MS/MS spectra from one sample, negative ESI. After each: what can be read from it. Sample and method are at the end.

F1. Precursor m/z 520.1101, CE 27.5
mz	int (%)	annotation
59.013	19
148.016	22
151.003	22
162.018	19
177.019	47	C9H5O4-
204.030	36	C10H6NO4-
271.025	27
299.019	34
316.021	19
317.030	31	C15H9O8-
322.036	18
339.039	28	C17H9NO7-•
340.009	18
340.047	52	C17H10NO7-
384.094	35	C16H18NO10-
410.072	25	C17H16NO11-
502.100	38	C23H20NO12- loss of H2O
520.110	100	C23H22NO13- precursor
ID: Ion C23H22NO13-, likely [M-H]- of C23H23NO13; structure open.

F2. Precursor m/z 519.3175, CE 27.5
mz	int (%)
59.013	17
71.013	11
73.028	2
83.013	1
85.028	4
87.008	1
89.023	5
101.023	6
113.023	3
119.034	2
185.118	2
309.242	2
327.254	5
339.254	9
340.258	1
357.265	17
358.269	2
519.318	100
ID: Losses from the precursor: C6H10O5 to 357.265, C6H12O6 to 339.254.

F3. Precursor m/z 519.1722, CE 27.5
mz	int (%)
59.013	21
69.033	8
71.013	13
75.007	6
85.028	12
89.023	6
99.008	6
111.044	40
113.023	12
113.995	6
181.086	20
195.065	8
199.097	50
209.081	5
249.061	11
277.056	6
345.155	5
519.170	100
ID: Ion C22H31O14-, likely [M-H]- of C22H32O14; structure open.

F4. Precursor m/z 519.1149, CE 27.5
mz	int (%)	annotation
59.013	41
71.013	11
73.028	19
85.028	8
113.023	10
135.044	8	C8H7O2-
151.003	6
243.030	8	C13H7O5-
249.062	11	C9H13O8-
255.030	17
271.025	41
271.060	6
299.019	9
300.028	100	C15H8O7-•
301.031	9
315.051	90	C16H11O7-
316.054	9
519.115	15	C24H23O13- precursor
ID: Tentatively COc1cc(-c2oc3cc(O)cc(O)c3c(=O)c2OC2OC(CO)C(O)C(OC(C)=O)C2O)ccc1O or a related isomer (C24H24O13, [M-H]-). Likely class: Flavonoids.

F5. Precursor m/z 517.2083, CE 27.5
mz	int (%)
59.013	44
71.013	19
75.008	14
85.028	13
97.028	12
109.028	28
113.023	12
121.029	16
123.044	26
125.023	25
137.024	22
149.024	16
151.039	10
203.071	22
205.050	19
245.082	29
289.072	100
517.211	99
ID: Candidate ion formulas, none certain: C28H29N4O6- 0.13.

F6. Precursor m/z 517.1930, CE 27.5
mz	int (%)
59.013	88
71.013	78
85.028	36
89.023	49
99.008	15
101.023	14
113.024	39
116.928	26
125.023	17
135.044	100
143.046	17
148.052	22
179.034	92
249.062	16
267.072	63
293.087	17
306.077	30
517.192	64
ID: Ion C23H33O13-, likely [M-H]- of C23H34O13; structure open.

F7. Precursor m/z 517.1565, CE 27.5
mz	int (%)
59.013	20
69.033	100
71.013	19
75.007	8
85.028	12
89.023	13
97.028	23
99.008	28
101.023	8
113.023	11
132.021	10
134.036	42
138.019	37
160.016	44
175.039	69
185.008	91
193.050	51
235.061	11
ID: Ion C22H29O14-, likely [M-H]- of C22H30O14; structure open.

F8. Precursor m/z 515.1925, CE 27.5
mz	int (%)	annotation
59.013	20
71.013	7
83.013	5
93.033	6
119.049	10	C8H7O-
167.034	4
189.055	9	C11H9O3-
203.107	6	C13H15O2-
247.098	12	C14H15O4-
259.098	5	C15H15O4-
261.113	7	C15H17O4-
289.108	13	C16H17O5-
353.140	6	C21H21O5-
395.150	100	C23H23O6-
396.154	14
425.161	29	C24H25O7- loss of C3H6O3
473.277	5
515.194	4	C27H31O10- precursor
ID: Ion C27H31O10-, likely [M-H]- of C27H32O10; structure open.

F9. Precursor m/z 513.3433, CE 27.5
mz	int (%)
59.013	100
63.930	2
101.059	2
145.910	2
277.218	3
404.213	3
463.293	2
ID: Best ion formula, uncertain: C28H49O8-.

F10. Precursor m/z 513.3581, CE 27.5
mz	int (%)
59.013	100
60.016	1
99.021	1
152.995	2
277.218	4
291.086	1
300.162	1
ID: Ion C32H49O5-, likely [M-H]- of C32H50O5; structure open.

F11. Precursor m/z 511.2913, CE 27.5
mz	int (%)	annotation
111.081	2
165.128	21	C11H17O-
166.131	1
183.138	100	C11H19O2-
184.142	5
209.118	5	C12H17O3-
227.129	17	C12H19O4-
283.156	1
301.166	10	C15H25O6-
467.300	1
493.281	1
511.291	24	C27H43O9- precursor
ID: Best ion formula, uncertain: C27H43O9-.

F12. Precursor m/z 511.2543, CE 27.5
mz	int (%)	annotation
59.013	37
69.033	19
71.013	22
85.028	20
119.086	100
127.076	21	C7H11O2-
137.060	16	C8H9O2-
139.112	29
163.076	66	C10H11O2-
183.102	85	C10H15O3-
197.118	14	C11H17O3-
209.118	17	C12H17O3-
225.113	28	C12H17O4-
309.134	14	C16H21O6-
327.145	20	C16H23O7-
343.248	17
493.244	85	C26H37O9- loss of H2O
511.255	72	C26H39O10- precursor
ID: The ion is C26H39O10-.

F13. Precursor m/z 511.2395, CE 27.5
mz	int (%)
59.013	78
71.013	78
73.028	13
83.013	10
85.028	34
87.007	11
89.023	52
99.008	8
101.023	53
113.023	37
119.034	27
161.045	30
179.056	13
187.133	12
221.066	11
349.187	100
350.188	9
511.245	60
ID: Losses from the precursor: C6H10O5 to 349.187, C12H20O10 to 187.133.

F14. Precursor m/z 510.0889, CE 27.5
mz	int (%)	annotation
59.012	4
61.987	13
107.013	4
109.028	4
139.003	3
151.003	17
163.003	5
178.998	8
243.031	8	C13H7O5-
245.046	2
255.030	19
271.025	34
272.029	3
300.027	65	C15H8O7-•
301.035	48	C15H9O7-
302.039	4
447.093	100
448.096	9
ID: Best ion formula, uncertain: C21H20NO14-.

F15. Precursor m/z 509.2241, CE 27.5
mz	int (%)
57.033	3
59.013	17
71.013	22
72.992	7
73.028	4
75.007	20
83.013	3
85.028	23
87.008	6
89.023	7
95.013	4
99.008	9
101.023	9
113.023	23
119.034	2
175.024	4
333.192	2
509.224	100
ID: Ion C22H37O13-, likely [M-H]- of C22H38O13; structure open.

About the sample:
Study organism: Albizia julibrissin
MS platform: Q Exactive
Data set: Reference metabolome of Albizia julibrissin, several tissues, redundant spectra removed
